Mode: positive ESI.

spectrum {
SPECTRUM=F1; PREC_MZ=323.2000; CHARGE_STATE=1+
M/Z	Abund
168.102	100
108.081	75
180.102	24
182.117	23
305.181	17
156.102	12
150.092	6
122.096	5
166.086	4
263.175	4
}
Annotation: By mass alone: 122.096 C8H12N+, 108.081 C7H10N+. RT = 3.3 min

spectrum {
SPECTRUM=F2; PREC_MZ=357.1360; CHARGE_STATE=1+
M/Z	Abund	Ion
229.159	100	C16H21O+
211.148	39	C16H19+
357.136	28	C17H25O6S+ (precursor)
121.101	24	C9H13+
95.086	15	C7H11+
171.117	14	C13H15+
257.154	14	C17H21O2+
167.107	14	C10H15O2+
139.112	13	C9H15O+
173.096	7	C12H13O+
}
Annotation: C17H25O6S+; most likely C17H24O6S as [M+H]+. No structure assigned. (p = 0.71). RT = 3.4 min

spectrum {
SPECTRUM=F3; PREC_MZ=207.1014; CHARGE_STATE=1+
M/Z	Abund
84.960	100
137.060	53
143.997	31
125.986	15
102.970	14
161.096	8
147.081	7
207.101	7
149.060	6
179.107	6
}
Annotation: The ion is C12H15O3+. Another ion of the same compound would help confirm this. Much of the strong signal is not assigned to this ion. RT = 3.4 min

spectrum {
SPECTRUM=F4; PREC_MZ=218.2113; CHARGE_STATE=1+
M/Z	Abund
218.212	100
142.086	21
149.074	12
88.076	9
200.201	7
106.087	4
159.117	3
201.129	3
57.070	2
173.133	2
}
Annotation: The ion is C12H28NO2+. RT = 3.4 min

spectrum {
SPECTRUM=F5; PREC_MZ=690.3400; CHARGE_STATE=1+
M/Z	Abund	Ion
213.123	100	C10H17N2O3+
180.102	33	C10H14NO2+
70.065	26	C4H8N+
383.128	15	C17H23N2O6S+
116.071	10	C5H10NO2+
245.096	5
214.127	4
86.097	3
203.085	3
354.952	3
}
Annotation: C30H52N5O11S+; most likely C30H51N5O11S as [M+H]+. No structure assigned. This scan alone may not settle the call. (p = 0.81). RT = 3.4 min.
Chance of each structure for C30H51N5O11S [M+H]+: CSCCC(NCC(=O)C(O)C(O)C(O)CO)C(=O)NC(C)C(=O)NC(CC(C)C)C(=O)N1CCCC1C(=O)N1CCCC1C(=O)O (in silico), p=16% | something else, p=84%

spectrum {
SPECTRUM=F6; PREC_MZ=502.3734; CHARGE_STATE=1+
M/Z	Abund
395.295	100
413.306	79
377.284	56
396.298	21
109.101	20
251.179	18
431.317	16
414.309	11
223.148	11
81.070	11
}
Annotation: C27H52NO7+; most likely C27H48O7 as [M+NH4]+. No structure assigned. RT = 3.4 min

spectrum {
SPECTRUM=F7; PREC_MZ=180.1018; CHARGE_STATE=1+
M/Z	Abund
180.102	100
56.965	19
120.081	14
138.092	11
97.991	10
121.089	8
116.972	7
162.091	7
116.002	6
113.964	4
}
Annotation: The ion is C10H14NO2+. RT = 3.5 min

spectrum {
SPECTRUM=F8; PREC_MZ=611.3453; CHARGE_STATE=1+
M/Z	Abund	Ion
345.181	100	C19H25N2O4+
470.266	31	C26H36N3O5+
611.343	27	C33H47N4O7+ (precursor)
166.087	17	C9H12NO2+
486.263	17	C31H36NO4+
124.076	14	C7H10NO+
180.102	13	C10H14NO2+
346.186	7
70.066	5	C4H8N+
98.060	5	C5H8NO+
}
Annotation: C33H47N4O7+; most likely C33H46N4O7 as [M+H]+. No structure assigned. (p = 0.87). RT = 3.5 min.
Chance of each structure for C33H46N4O7 [M+H]+: CCC1C(C=C2NC(Cc3[nH]c(CC4NC(=O)C(C(C)O)=C4C)c(C)c3CCC(=O)O)=C(CCC(=O)O)C2C)NC(=O)C1C, p=9% | CCC1C(CC2=NC(Cc3[nH]c(CC4NC(=O)C(CCO)=C4C)c(C)c3CCC(=O)O)C(CCC(=O)O)=C2C)NC(=O)C1C (in silico), p=7% | CCC1=C(C)C(Cc2[nH]c(Cc3[nH]c(CC4NC(=O)C(C)C4CCO)c(C)c3CCC(=O)O)c(CCC(=O)O)c2C)NC1=O (in silico), p=4% | something else, p=80%

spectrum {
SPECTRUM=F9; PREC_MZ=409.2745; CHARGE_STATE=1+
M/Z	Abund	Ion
409.274	100	C27H37O3+ (precursor)
251.180	28	C19H23+
157.102	26	C12H13+
183.117	12	C14H15+
113.096	12	C7H13O+
209.133	12	C16H17+
223.148	12	C17H19+
121.102	11	C9H13+
109.101	11	C8H13+
363.272	10
}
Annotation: Ion formula probably C27H37O3+. (p = 0.75). RT = 3.5 min

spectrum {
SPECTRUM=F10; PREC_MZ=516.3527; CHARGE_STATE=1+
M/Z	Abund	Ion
427.285	100	C27H39O4+
409.274	99
445.296	41	C27H41O5+
251.180	20	C19H23+
428.290	14
381.282	13
410.278	13
363.268	13
185.133	6	C14H17+
113.096	6	C7H13O+
}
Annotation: C27H50NO8+; most likely C27H46O8 as [M+NH4]+. No structure assigned. (p = 0.87). RT = 3.5 min

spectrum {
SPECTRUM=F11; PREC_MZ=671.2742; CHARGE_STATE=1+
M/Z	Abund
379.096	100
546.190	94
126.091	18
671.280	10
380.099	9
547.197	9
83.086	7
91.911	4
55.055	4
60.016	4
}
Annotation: Ranked ion formulas (unconfirmed): C41H39N2O7+ 0.08. By mass alone: 126.091 C7H12NO+, 83.086 C6H11+. RT = 3.5 min

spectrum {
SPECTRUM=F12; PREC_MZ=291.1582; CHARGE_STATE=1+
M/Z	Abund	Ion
291.159	100	C17H23O4+ (precursor)
175.112	53	C12H15O+
166.086	35
227.143	31	C16H19O+
245.153	26	C16H21O2+
273.186	18
199.148	14	C15H19+
81.070	14	C6H9+
135.081	13	C9H11O+
131.086	13	C10H11+
}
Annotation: Ion formula probably C17H23O4+. (p = 0.72). RT = 3.5 min

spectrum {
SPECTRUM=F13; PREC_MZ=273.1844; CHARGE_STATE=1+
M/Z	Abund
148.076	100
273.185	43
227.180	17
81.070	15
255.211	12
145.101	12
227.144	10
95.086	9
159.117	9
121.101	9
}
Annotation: Ion formula probably C18H25O2+. Much of the strong signal is not assigned to this ion. RT = 3.5 min

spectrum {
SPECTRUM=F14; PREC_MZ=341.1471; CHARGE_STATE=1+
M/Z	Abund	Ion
341.146	100	C17H22N2NaO4+ (precursor)
126.091	78	C7H12NO+
217.072	36	C10H12NNaO3+•
83.086	26	C6H11+
55.055	9	C4H7+
127.095	6
91.913	5
81.070	5	C6H9+
139.075	5	C8H11O2+
95.086	5	C7H11+
}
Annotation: Ion formula probably C17H22N2NaO4+. This scan alone may not settle the call. (p = 0.79). RT = 3.5 min

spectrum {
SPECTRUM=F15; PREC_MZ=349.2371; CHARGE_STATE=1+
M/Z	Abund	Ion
349.238	100	C21H33O4+ (precursor)
313.216	20	C21H29O2+
331.190	17
107.085	17	C8H11+
95.086	17	C7H11+
133.102	16	C10H13+
159.117	14	C12H15+
331.227	13	C21H31O3+
295.205	13	C21H27O+
147.117	13	C11H15+
}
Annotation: Tentatively Alfadolone, CC12CC(=O)C3C(CCC4CC(O)CCC43C)C1CCC2C(=O)CO or a related isomer (C21H32O4, [M+H]+). (p = 0.64). RT = 3.5 min.
Chance of each structure: Alfadolone, CC12CC(=O)C3C(CCC4CC(O)CCC43C)C1CCC2C(=O)CO as [M+H]+, p=46% | CC(=O)C1CCC2C3CCC4CC(O)C(O)CC4(C)C3C(=O)CC12C as [M+H]+, p=7% | CC(=O)C1(O)CCC2C3CCC4CC(O)CCC4(C)C3C(=O)CC21C as [M+H]+, p=6% | CC12CCC(O)CC1CCC1C2C(O)CC2(C)C1CCC2(O)C(=O)CO as [M+H-H2O]+, p=6% | something else, p=35%

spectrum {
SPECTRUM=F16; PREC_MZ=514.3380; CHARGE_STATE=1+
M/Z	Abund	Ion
443.279	100	C27H39O5+
297.221	95
279.211	64	C21H27+
425.269	58	C27H37O4+
407.259	19
444.284	19
298.225	10
173.081	9	C8H13O4+
321.222	9
277.195	9	C21H25+
}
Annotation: C27H48NO8+; most likely C27H44O8 as [M+NH4]+. No structure assigned. (p = 0.75). RT = 3.6 min

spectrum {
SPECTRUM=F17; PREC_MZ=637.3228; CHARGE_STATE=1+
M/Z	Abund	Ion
344.173	100	C19H24N2O4+•
343.165	32	C19H23N2O4+
345.177	13
637.320	6	C34H45N4O8+ (precursor)
271.143	5
469.260	3
285.159	3
512.236	2
140.068	2
573.181	2
}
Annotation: C34H45N4O8+; most likely C17H22N2O4 as [2M+H]+. No structure assigned. Another ion of the same compound would help confirm this. (p = 0.84). RT = 3.6 min

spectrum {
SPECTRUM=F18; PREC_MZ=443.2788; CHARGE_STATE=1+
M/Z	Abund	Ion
425.269	100	C27H37O4+
109.101	93	C8H13+
297.222	79	C21H29O+
279.210	53	C21H27+
95.086	51	C7H11+
197.133	44	C15H17+
177.055	43	C10H9O3+
81.070	40	C6H9+
121.101	40	C9H13+
107.086	36	C8H11+
}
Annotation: C27H39O5+; most likely C27H38O5 as [M+H]+. No structure assigned. (p = 0.70). RT = 3.6 min.
Chance of each structure for C27H38O5 [M+H]+: CC1COC2(OC3CC4C5CCC6CC7OC7CC6(C)C5CC(=O)C4(C)C3C2C)C(=O)C1, p=21% | CC1COC2(OC3CC4C5CC=C6CC(O)CCC6(C)C5CC(=O)C4(C)C3C2C)C(=O)C1 (in silico), p=10% | C=C1CCC2(OC1)OC1CC3C4CCC5CC(O)C(O)CC5(C)C4=CC(=O)C3(C)C1C2C, p=3% | something else, p=66%

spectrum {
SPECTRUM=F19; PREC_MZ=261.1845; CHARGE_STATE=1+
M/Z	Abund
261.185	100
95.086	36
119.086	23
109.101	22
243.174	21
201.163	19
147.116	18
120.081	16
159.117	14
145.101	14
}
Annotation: Neutral losses: H2O to 243.174, C2H4O2 to 201.163. By mass alone: 159.117 C12H15+, 147.116 C11H15+, 145.101 C11H13+, 119.086 C9H11+, 109.101 C8H13+, 95.086 C7H11+. RT = 3.6 min

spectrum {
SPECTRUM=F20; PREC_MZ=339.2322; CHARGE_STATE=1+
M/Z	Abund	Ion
339.232	100	C23H31O2+ (precursor)
153.091	31	C9H13O2+
126.091	23
257.153	22	C17H21O2+
154.086	17
321.221	16	C23H29O+
157.101	9	C12H13+
171.117	9	C13H15+
145.102	9	C11H13+
196.097	9
}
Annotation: Ion formula probably C23H31O2+. This scan alone may not settle the call. (p = 0.73). RT = 3.6 min

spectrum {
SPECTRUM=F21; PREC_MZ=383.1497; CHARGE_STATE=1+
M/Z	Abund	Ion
283.167	100
365.140	77	C17H26NaO5S+
215.179	26	C16H23+
383.154	15	C17H28NaO6S+ (precursor)
284.170	12
319.136	10
366.145	10
104.962	7	H2NaO3S+
285.185	4
159.117	4
}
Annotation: Ion formula probably C17H28NaO6S+. (p = 0.64). RT = 3.6 min

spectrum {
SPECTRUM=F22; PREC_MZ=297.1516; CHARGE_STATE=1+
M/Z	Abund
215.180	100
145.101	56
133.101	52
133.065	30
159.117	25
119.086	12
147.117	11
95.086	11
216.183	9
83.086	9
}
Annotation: Ranked ion formulas (unconfirmed): C16H25O3S+ 0.63. Under C16H25O3S+: fragment formulas: 215.180 C16H23+, 159.117 C12H15+, 147.117 C11H15+, 145.101 C11H13+, 133.101 C10H13+, 133.065 C9H9O+, 119.086 C9H11+, 95.086 C7H11+, 83.086 C6H11+. RT = 3.6 min

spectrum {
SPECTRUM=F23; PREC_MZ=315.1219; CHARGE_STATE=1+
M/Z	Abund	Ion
133.065	100	C9H9O+
269.190	28
297.113	17	C18H17O4+
123.044	15	C7H7O2+
186.100	12
107.049	12	C7H7O+
279.103	12	C18H15O3+
215.179	10
133.101	10	C10H13+
156.077	10
}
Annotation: C18H19O5+; most likely C18H18O5 as [M+H]+. No structure assigned. (p = 0.83). RT = 3.6 min.
Chance of each structure for C18H18O5 [M+H]+: 5-Hydroxyenterolactone, O=C1OCC(Cc2cccc(O)c2)C1Cc1cc(O)cc(O)c1, p=18% | 6-Hydroxyenterolactone, O=C1OCC(Cc2cccc(O)c2)C1Cc1cc(O)ccc1O, p=6% | 4'-Hydroxyenterolactone, O=C1OCC(Cc2ccc(O)c(O)c2)C1Cc1cccc(O)c1, p=6% | 2-Hydroxyenterolactone, O=C1OCC(Cc2cccc(O)c2)C1Cc1cccc(O)c1O, p=4% | 4-Hydroxyenterolactone, O=C1OCC(Cc2cccc(O)c2)C1Cc1ccc(O)c(O)c1, p=3% | something else, p=63%

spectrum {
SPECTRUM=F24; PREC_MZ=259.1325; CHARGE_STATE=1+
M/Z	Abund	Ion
186.104	100	C13H14O+•
213.164	52
259.133	52	C16H19O3+ (precursor)
81.070	21	C6H9+
199.112	18	C14H15O+
157.102	18	C12H13+
171.117	10	C13H15+
244.110	10	C15H16O3+•
105.070	9	C8H9+
131.086	5	C10H11+
}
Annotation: C16H19O3+; most likely C16H18O3 as [M+H]+. No structure assigned. (p = 0.71). RT = 3.6 min.
Chance of each structure for C16H18O3 [M+H]+: Pelubiprofen, CC(C(=O)O)c1ccc(C=C2CCCCC2=O)cc1, p=21% | something else, p=79%

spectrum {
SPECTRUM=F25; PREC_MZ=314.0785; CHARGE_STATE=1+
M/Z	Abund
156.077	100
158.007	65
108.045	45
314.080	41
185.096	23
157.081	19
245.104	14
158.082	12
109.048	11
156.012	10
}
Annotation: By mass alone: 156.077 C6H10N3O2+, 108.045 C6H6NO+. RT = 3.7 min

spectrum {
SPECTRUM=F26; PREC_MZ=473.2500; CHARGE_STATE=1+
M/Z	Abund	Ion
473.249	100	C25H38NaO7+ (precursor)
455.239	27	C25H36NaO6+
180.103	5
81.070	4	C6H9+
91.910	4
180.066	3
95.086	3	C7H11+
109.101	3	C8H13+
107.086	3	C8H11+
72.963	3
}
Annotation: Ion formula probably C25H38NaO7+. (p = 0.66). RT = 3.7 min

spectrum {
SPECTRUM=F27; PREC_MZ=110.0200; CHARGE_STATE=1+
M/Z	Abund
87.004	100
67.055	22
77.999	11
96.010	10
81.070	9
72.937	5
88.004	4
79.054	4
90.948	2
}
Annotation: No annotation. RT = 3.7 min

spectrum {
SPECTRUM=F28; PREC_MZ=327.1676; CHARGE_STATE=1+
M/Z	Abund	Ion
202.084	100	C10H13NNaO2+
148.073	27	C7H11NNaO+
327.169	10	C17H24N2NaO3+ (precursor)
184.073	3
203.088	3
291.196	3
123.081	3
105.070	2
}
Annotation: Ion formula probably C17H24N2NaO3+. (p = 0.69). RT = 3.7 min

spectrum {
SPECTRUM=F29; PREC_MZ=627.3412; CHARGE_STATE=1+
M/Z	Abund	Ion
377.172	100	C19H25N2O6+
502.252	27
359.162	20	C19H23N2O5+
466.233	16	C26H32N3O5+
378.174	16
484.246	8
299.139	7	C17H19N2O3+
180.102	6	C10H14NO2+
503.261	6
91.910	5
}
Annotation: Ion formula probably C33H47N4O8+. (p = 0.63). RT = 3.7 min

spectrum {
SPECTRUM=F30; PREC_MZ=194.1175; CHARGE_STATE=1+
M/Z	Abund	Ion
194.118	100	C11H16NO2+ (precursor)
135.044	58	C8H7O2+
58.066	18	C3H8N+
71.952	14
111.968	9
130.989	9
112.978	6
129.979	4
147.117	4
107.049	4	C7H7O+
}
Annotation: C11H16NO2+; most likely C11H16NO2 as [M]+. No structure assigned. (p = 0.80). RT = 3.7 min.
Chance of each structure for C11H16NO2 [M]+: (4-carboxyphenyl)methyl-trimethylazanium, C[N+](C)(C)Cc1ccc(C(=O)O)cc1, p=48% | (3-carboxyphenyl)methyl-trimethylazanium, C[N+](C)(C)Cc1cccc(C(=O)O)c1, p=3% | something else, p=49%

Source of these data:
Organism: Rattus norvegicus
MS platform: Q Exactive
Preparation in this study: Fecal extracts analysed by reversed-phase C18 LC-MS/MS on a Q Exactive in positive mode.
Sample: setting: chronic disruption of rhythms; material: feces; treatment: prebiotic diet
Data set: ONR Primary - Rat - fecal
